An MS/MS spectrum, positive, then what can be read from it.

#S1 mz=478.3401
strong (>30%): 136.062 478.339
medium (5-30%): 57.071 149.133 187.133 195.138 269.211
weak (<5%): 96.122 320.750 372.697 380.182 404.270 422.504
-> Fragments with one fitting formula: 149.133 C11H17+, 136.062 C5H6N5+, 57.071 C4H9+. Commonly read as 136.062 (protonated adenine), though other structures fit. Formula: undetermined. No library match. Retention time: 7.3 min.

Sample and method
Source: Arnoglossum plantagineum
Acquired on: Orbitrap Fusion
Study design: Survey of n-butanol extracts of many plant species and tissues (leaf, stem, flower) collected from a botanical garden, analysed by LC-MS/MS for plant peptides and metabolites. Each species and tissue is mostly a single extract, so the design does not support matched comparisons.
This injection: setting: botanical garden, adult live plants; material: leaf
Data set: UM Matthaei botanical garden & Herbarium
